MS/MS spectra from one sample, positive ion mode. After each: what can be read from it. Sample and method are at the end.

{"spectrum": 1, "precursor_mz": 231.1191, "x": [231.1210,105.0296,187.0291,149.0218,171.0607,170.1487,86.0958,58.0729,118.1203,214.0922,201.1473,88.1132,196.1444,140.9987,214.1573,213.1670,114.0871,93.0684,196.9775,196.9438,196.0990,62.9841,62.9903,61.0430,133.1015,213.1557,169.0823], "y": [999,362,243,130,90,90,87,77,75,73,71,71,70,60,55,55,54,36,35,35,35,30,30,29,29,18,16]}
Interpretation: Neutral losses: NH3 to 214.0922. Low-mass fragments fit 133.1015 C10H13+, 86.0958 C5H12N+. Often a marker: 86.0958 (leucine or isoleucine immonium); isomers are possible. RT = 0.4 min

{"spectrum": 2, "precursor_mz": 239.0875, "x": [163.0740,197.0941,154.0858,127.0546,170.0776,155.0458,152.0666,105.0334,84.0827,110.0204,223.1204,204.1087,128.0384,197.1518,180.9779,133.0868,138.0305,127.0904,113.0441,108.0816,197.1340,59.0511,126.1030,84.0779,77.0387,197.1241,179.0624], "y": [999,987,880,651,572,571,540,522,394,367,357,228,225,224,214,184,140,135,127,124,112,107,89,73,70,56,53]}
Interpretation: Low-mass fragments fit 127.0546 C10H7+, 108.0816 C7H10N+, 77.0387 C6H5+. RT = 0.4 min

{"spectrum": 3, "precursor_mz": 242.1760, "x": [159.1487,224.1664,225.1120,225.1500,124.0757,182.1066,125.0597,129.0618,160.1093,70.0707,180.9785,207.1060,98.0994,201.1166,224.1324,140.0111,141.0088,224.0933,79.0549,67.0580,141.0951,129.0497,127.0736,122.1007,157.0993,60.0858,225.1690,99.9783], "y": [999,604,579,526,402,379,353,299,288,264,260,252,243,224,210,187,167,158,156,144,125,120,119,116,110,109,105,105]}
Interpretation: Neutral losses: NH3 to 225.1500, H2O to 224.1664. Low-mass fragments fit 79.0549 C6H7+. RT = 0.4 min

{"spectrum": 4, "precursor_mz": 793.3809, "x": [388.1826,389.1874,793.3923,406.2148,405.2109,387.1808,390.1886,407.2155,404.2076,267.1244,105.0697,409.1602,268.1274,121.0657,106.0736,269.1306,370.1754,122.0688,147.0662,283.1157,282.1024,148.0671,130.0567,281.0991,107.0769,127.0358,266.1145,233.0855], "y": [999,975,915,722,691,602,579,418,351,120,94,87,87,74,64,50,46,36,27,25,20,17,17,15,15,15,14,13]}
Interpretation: Low-mass fragments fit 121.0657 C8H9O+, 105.0697 C8H9+. RT = 0.5 min

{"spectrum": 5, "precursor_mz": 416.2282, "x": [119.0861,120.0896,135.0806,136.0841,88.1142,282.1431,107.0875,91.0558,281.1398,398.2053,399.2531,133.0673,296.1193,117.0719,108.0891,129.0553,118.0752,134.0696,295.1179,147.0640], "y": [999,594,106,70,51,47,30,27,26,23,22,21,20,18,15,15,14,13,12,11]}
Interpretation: Low-mass fragments fit 135.0806 C9H11O+, 119.0861 C9H11+. RT = 0.7 min

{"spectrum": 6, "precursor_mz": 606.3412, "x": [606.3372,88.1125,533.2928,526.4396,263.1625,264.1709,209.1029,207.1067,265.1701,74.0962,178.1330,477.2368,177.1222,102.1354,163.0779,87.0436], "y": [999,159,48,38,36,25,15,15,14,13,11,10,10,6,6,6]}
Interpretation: Low-mass fragments fit 88.1125 C5H14N+, 74.0962 C4H12N+. RT = 1.2 min

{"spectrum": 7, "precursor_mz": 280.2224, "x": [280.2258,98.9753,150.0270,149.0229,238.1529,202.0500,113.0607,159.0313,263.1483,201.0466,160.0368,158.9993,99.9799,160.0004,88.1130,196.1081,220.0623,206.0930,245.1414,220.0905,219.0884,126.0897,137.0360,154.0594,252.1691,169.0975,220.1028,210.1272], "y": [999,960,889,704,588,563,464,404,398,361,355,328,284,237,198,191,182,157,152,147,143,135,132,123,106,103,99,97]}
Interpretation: Low-mass fragments fit 88.1130 C5H14N+. RT = 1.3 min

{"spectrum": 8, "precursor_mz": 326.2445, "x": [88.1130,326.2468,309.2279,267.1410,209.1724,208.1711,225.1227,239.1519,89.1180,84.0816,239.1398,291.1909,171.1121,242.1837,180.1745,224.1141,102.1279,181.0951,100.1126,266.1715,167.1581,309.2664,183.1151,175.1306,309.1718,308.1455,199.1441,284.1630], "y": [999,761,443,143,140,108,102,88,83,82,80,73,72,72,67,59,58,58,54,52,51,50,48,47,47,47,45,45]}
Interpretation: Low-mass fragments fit 102.1279 C6H16N+, 100.1126 C6H14N+, 84.0816 C5H10N+. RT = 2.7 min

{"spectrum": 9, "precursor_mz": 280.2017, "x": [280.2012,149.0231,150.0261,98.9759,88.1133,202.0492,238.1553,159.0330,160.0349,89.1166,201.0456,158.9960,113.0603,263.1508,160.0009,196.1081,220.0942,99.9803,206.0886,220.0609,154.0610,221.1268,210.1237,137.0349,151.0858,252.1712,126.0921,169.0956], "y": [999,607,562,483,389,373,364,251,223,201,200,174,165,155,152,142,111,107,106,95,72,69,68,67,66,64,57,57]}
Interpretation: Neutral losses: C2H4 to 252.1712, C3H6 to 238.1553. Low-mass fragments fit 154.0610 C6H8N3O2+, 126.0921 C7H12NO+, 113.0603 C6H9O2+. RT = 5.2 min

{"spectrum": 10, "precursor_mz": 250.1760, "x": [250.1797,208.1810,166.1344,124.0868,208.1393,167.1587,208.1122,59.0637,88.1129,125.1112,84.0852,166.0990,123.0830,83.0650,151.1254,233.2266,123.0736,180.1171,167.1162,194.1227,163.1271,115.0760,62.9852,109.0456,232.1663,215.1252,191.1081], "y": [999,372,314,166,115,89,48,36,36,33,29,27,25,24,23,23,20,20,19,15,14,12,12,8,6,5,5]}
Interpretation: Low-mass fragments fit 88.1129 C5H14N+. RT = 6.2 min

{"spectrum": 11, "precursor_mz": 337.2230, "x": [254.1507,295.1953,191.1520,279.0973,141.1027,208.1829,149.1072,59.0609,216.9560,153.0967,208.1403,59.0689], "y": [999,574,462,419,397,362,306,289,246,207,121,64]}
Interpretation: Low-mass fragments fit 149.1072 C9H13N2+, 141.1027 C7H13N2O+, 59.0609 C2H7N2+. RT = 6.3 min

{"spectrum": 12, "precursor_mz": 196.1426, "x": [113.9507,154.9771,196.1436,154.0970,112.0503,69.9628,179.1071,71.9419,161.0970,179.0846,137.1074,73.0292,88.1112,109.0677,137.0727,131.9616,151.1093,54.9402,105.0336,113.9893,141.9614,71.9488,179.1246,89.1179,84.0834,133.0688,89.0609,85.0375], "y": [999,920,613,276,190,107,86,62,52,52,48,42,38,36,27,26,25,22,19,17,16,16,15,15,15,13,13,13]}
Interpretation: Neutral losses: C3H6 to 154.0970. Low-mass fragments fit 154.0970 C7H12N3O+, 112.0503 C4H6N3O+. RT = 6.3 min

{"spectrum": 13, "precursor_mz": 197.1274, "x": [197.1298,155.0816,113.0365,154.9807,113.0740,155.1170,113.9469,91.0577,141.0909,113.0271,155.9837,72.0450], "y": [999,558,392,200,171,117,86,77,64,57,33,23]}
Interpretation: Best ion formula, uncertain: C10H17N2O2+. This spectrum alone may not be enough to confirm it. RT = 6.5 min

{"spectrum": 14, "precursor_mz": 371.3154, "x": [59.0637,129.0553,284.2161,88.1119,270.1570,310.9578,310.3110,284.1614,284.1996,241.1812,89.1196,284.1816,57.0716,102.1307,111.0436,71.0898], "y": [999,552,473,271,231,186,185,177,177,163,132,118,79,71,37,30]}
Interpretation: Best ion formula, uncertain: C22H43O4+. This spectrum alone may not be enough to confirm it. RT = 6.6 min

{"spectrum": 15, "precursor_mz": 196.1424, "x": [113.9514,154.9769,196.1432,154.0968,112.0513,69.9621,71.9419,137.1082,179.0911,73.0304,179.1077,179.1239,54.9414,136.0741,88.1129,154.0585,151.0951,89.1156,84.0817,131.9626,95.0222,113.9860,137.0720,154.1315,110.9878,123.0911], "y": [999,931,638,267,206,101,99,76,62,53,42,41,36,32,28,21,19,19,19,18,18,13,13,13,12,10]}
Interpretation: Neutral losses: C3H6 to 154.0968. RT = 6.9 min

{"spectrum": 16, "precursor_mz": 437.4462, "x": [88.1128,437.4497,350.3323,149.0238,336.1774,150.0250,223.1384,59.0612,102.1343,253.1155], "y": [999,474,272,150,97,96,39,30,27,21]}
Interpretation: Low-mass fragments fit 88.1128 C5H14N+. Formula candidates: C28H57N2O+ 0.41. RT = 7.3 min

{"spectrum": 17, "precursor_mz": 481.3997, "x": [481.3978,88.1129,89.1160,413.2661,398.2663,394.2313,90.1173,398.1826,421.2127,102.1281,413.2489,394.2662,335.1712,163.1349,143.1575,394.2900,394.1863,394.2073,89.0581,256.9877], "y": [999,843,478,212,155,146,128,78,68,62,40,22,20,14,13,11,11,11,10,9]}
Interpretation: Best ion formula, uncertain: C28H53N2O4+. Another ion of the same compound would help confirm this. RT = 7.5 min

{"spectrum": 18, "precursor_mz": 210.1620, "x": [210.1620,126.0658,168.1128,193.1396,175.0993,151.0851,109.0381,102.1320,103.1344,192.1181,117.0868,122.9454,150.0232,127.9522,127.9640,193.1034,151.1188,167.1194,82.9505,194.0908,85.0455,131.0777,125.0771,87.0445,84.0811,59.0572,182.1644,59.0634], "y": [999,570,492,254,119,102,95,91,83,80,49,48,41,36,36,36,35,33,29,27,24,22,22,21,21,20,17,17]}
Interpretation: Unassigned. RT = 7.9 min

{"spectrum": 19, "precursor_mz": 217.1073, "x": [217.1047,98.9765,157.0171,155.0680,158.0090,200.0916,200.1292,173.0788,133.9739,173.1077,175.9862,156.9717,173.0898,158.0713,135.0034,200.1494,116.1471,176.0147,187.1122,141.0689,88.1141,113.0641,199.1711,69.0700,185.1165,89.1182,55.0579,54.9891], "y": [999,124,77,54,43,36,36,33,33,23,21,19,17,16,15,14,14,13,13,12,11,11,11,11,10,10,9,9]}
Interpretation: Low-mass fragments fit 173.1077 C11H13N2+, 158.0713 C9H8N3+, 69.0700 C5H9+. RT = 7.9 min

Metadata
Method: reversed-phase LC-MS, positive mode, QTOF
Material: lipid standards
Run type: standard
Study: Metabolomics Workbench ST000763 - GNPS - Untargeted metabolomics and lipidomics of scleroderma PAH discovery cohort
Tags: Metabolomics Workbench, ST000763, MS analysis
